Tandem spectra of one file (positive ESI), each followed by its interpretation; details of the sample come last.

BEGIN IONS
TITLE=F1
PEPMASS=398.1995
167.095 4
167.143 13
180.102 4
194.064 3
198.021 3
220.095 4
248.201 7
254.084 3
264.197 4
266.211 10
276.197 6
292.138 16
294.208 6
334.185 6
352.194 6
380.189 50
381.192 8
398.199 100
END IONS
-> C20H32NO5S+; most likely C20H31NO5S as [M+H]+. No structure assigned. Elutes at 9.0 min.
Fragment ions: 167.143 C11H19O+; 180.102 C10H14NO2+; 194.064 C10H12NOS+; 198.021 C8H8NO3S+; 248.201 C16H26NO+; 254.084 C12H16NO3S+; 266.211 C16H28NO2+; 276.197 C17H26NO2+; 334.185 C19H28NO2S+ (CH2O2 + H2O lost); 352.194 C19H30NO3S+ (CH2O2 lost); 380.189 C20H30NO4S+ (H2O lost); 398.199 C20H32NO5S+ precursor

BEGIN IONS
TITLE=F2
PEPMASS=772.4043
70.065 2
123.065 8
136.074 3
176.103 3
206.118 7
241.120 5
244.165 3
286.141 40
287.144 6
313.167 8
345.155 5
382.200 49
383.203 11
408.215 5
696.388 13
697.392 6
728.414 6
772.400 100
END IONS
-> Neutral losses: CO2 to 728.414. Low-mass fragments fit 123.065 C4H11O4+. Formula: undetermined. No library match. Elutes at 8.5 min.

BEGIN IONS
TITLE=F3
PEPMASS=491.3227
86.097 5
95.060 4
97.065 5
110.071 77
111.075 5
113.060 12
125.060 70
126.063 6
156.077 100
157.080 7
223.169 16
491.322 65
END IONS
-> Best ion formula, uncertain: C26H43N4O5+. The call may need more than this one scan. Elutes at 9.4 min.
Fragment ions: 86.097 C5H12N+; 95.060 C5H7N2+; 97.065 C6H9O+; 110.071 C5H8N3+; 113.060 C6H9O2+; 125.060 C7H9O2+; 156.077 C6H10N3O2+; 223.169 C14H23O2+; 491.322 C26H43N4O5+ precursor

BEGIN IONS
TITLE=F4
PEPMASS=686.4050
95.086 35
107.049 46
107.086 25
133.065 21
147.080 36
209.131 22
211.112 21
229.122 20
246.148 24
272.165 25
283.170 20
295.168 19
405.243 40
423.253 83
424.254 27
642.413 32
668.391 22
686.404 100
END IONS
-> Low-mass fragments fit 107.086 C8H11+, 107.049 C7H7O+, 95.086 C7H11+. Formula: undetermined. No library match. Elutes at 9.2 min.

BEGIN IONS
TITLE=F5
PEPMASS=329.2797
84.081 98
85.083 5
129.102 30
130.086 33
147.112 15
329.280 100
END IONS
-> Tentatively Lauroyl Lysine, CCCCCCCCCCCC(=O)NCCCCC(N)C(=O)O or a related isomer (C18H36N2O3, [M+H]+). Elutes at 8.7 min.
Fragment ions: 84.081 C5H10N+; 129.102 C6H13N2O+; 130.086 C6H12NO2+; 147.112 C6H15N2O2+; 329.280 C18H37N2O3+ precursor
Structure candidates for C18H36N2O3 [M+H]+, most likely first: Lauroyl Lysine, CCCCCCCCCCCC(=O)NCCCCC(N)C(=O)O, p=63%; Lys-C12:0, CCCCCCCCCCCC(=O)NC(CCCCN)C(=O)O, p=10%; not listed, p=27%

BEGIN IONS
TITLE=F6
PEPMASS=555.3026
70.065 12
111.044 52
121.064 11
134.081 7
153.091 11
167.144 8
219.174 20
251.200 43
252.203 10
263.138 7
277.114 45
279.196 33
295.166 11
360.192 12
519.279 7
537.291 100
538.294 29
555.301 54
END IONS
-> Low-mass fragments fit 153.091 C9H13O2+, 134.081 C5H12NO3+, 121.064 C8H9O+, 111.044 C6H7O2+, 70.065 C4H8N+. Formula candidates: C26H43N4O9+, score 0.19. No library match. Elutes at 8.7 min.

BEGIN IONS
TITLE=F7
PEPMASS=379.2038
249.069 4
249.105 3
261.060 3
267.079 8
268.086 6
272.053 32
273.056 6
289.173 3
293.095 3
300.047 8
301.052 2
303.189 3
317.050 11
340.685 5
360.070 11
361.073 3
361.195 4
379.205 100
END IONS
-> Best ion formula, uncertain: C20H31N2O3S+. This scan alone may not settle the call. Elutes at 9.3 min.

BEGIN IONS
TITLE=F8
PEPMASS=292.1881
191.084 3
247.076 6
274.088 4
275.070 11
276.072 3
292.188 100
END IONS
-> Composition C15H27NNaO3+; not identified further. Another ion of the same compound would help confirm this. Elutes at 9.1 min.

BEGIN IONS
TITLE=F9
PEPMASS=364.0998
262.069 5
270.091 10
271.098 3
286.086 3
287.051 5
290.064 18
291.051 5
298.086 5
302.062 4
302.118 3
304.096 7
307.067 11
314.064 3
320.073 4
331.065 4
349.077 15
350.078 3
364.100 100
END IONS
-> C21H18NO3S+; most likely C21H17NO3S as [M+H]+. No structure assigned. Elutes at 9.2 min.
Fragment ions: 262.069 C17H12NS+; 270.091 C19H12NO+ (C2H6O2S lost); 271.098 C19H13NO+•; 286.086 C19H12NO2+ (C2H6OS lost); 290.064 C18H12NOS+ (C3H6O2 lost); 298.086 C20H12NO2+ (CH6OS lost); 302.118 C20H16NO2+ (CH2OS lost); 304.096 C19H14NO3+ (C2H4S lost); 307.067 C18H13NO2S+•; 314.064 C20H12NOS+ (CH6O2 lost); 320.073 C19H14NO2S+ (C2H4O lost); 331.065 C20H13NO2S+•; 349.077 C20H15NO3S+•; 364.100 C21H18NO3S+ precursor

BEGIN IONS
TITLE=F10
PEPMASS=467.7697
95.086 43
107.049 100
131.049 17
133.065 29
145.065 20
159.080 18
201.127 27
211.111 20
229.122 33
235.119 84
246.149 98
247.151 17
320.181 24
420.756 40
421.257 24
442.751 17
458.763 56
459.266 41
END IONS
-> Low-mass fragments fit 107.049 C7H7O+, 95.086 C7H11+. Formula: undetermined. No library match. Elutes at 8.8 min.

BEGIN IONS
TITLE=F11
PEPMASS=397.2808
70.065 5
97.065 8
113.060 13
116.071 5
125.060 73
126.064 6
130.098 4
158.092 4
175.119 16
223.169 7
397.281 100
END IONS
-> Low-mass fragments fit 125.060 C7H9O2+, 116.071 C5H10NO2+, 113.060 C6H9O2+, 97.065 C6H9O+, 70.065 C4H8N+. Formula candidates: C20H37N4O4+, score 0.41. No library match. Elutes at 8.6 min.

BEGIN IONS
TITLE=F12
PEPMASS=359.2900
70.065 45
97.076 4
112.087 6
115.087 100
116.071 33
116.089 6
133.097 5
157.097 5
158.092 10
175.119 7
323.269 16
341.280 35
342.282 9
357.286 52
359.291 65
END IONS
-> Likely 3-hydroxytetradecanoyl ornithine, CCCCCCCCCCCC(O)CC(=O)NC(CCCN)C(=O)O or a close isomer (C19H38N2O4, [M+H]+). Elutes at 9.0 min.
Fragment ions: 70.065 C4H8N+; 97.076 C5H9N2+; 115.087 C5H11N2O+; 116.071 C5H10NO2+; 133.097 C5H13N2O2+; 157.097 C7H13N2O2+; 323.269 C19H35N2O2+ (2 H2O lost); 341.280 C19H37N2O3+ (H2O lost)
Structure candidates for C19H38N2O4 [M+H]+, most likely first: 3-hydroxytetradecanoyl ornithine, CCCCCCCCCCCC(O)CC(=O)NC(CCCN)C(=O)O, p=87%; not listed, p=13%

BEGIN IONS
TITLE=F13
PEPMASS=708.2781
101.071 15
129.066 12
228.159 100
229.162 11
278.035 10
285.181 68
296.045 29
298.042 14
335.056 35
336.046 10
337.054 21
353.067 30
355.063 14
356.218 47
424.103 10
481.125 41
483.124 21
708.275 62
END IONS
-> Low-mass fragments fit 129.066 C5H9N2O2+, 101.071 C4H9N2O+. Formula candidates: C33H46N3O12S+, score 0.25. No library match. Elutes at 8.8 min.

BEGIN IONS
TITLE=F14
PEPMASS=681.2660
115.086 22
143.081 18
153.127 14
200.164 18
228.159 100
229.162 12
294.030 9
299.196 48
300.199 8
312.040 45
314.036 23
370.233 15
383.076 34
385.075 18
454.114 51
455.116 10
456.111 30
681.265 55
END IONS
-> Low-mass fragments fit 153.127 C10H17O+, 115.086 C5H11N2O+. Formula: undetermined. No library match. Elutes at 9.1 min.

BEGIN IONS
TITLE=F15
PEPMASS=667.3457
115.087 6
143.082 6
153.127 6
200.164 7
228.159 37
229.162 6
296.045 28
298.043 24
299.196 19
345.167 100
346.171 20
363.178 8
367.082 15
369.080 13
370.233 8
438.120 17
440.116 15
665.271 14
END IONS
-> Composition C36H52NaO10+; not identified further. Another ion of the same compound would help confirm this. Elutes at 9.4 min.

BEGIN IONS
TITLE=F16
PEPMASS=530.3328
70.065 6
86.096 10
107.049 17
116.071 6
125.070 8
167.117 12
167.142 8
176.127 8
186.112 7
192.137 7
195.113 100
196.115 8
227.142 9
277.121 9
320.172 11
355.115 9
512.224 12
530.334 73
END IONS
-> Low-mass fragments fit 116.071 C5H10NO2+, 107.049 C7H7O+, 86.096 C5H12N+, 70.065 C4H8N+. Formula: undetermined. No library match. Elutes at 8.9 min.

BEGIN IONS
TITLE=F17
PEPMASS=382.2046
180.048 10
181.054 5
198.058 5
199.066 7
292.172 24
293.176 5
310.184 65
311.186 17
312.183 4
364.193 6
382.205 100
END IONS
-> Formula candidates: C20H32NO4S+, score 0.62. Under C20H32NO4S+: fragments: 364.193 C20H30NO3S+, 310.184 C17H28NO2S+, 292.172 C17H26NOS+, 198.058 C9H12NO2S+, 180.048 C9H10NOS+. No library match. Elutes at 8.8 min.

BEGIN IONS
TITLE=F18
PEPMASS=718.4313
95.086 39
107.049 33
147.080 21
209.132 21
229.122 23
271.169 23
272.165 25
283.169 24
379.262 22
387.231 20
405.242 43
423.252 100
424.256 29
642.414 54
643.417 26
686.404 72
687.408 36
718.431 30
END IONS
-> Low-mass fragments fit 107.049 C7H7O+, 95.086 C7H11+. Formula candidates: C43H60NO8+, score 0.38. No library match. Elutes at 9.2 min.

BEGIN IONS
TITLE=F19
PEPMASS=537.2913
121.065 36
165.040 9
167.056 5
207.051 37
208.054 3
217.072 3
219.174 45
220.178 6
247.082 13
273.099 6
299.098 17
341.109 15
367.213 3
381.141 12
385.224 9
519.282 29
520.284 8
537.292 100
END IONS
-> C26H41N4O8+; most likely C26H40N4O8 as [M+H]+. No structure assigned. Elutes at 9.0 min.
Fragment ions: 121.065 C8H9O+; 165.040 C6H5N4O2+; 167.056 C6H7N4O2+; 207.051 C8H7N4O3+; 217.072 C10H9N4O2+; 219.174 C15H23O+; 247.082 C11H11N4O3+; 273.099 C13H13N4O3+; 299.098 C11H15N4O6+; 341.109 C13H17N4O7+; 381.141 C16H21N4O7+; 385.224 C21H29N4O3+; 519.282 C26H39N4O7+ (H2O lost); 537.292 C26H41N4O8+ precursor

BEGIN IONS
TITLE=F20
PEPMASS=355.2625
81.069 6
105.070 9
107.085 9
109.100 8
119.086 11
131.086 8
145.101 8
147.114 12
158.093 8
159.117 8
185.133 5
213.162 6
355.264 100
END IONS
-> Composition C24H35O2+; not identified further. Likely class: Steroids and steroid derivatives. Elutes at 9.0 min.
Fragment ions: 105.070 C8H9+; 107.085 C8H11+; 109.100 C8H13+; 119.086 C9H11+; 131.086 C10H11+; 145.101 C11H13+; 159.117 C12H15+; 185.133 C14H17+; 355.264 C24H35O2+ precursor
Structure candidates for C24H38O4 [M+H-2H2O]+, most likely first: Apocholic acid, CC(CCC(=O)O)C1CCC2=C3CCC4CC(O)CCC4(C)C3CC(O)C21C, p=18%; 7alpha,12alpha-Dihydroxy-5beta-chol-3-en-24-oic Acid, CC(CCC(=O)O)C1CCC2C3C(O)CC4C=CCCC4(C)C3CC(O)C12C, p=6%; CC(CCC(=O)O)=C1CCC2C3C(O)CC4CC(O)CCC4(C)C3CCC12C, p=4%; not listed, p=72%

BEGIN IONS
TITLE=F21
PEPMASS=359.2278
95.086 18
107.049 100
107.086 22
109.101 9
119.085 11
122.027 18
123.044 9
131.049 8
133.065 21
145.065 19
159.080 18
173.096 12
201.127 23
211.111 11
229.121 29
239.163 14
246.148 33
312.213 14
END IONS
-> Low-mass fragments fit 123.044 C7H7O2+, 119.085 C9H11+, 109.101 C8H13+, 107.086 C8H11+, 107.049 C7H7O+, 95.086 C7H11+. Formula: undetermined. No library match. Elutes at 8.5 min.

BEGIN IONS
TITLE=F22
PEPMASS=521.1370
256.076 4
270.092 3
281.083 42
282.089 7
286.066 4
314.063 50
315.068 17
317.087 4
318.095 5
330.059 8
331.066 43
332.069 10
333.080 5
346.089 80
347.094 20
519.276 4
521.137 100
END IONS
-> Formula candidates: C27H25N2O7S+, score 0.28. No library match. Elutes at 9.0 min.

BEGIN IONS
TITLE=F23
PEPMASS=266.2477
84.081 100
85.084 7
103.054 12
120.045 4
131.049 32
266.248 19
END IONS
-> Composition C17H32NO+; not identified further. This scan alone may not settle the call. Elutes at 9.1 min.
Fragment ions: 84.081 C5H10N+; 103.054 C8H7+; 266.248 C17H32NO+ precursor

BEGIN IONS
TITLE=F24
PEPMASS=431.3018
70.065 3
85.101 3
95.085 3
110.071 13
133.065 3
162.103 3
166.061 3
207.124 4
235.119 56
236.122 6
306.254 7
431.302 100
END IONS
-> Low-mass fragments fit 110.071 C5H8N3+, 85.101 C6H13+. Possible markers: 110.071 (histidine immonium). Formula: undetermined. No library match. Elutes at 8.7 min.

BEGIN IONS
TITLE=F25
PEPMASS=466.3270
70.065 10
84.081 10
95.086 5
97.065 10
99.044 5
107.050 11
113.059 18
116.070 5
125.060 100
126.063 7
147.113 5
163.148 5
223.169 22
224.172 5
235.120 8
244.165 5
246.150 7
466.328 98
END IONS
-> Formula candidates: C25H44N3O5+, score 0.58. Top candidate: [M+H]+ of C25H43N3O5. Under C25H44N3O5+: main product ions: 246.150 C15H20NO2+, 244.165 C11H22N3O3+, 223.169 C14H23O2+, 163.148 C12H19+, 147.113 C6H15N2O2+, 125.060 C7H9O2+, 116.070 C5H10NO2+, 113.059 C6H9O2+, 107.050 C7H7O+, 99.044 C5H7O2+, 97.065 C6H9O+, 95.086 C7H11+, 84.081 C5H10N+, 70.065 C4H8N+. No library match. Elutes at 8.5 min.

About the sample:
Organism or sample type: Burkholderia
Acquired on: impact
Extract: solid-phase extraction
Time: 24 h
Medium: LB
Strain: Burkholderia multivorans CF-1
Study: Burkholderia trimethoprim LB
MassIVE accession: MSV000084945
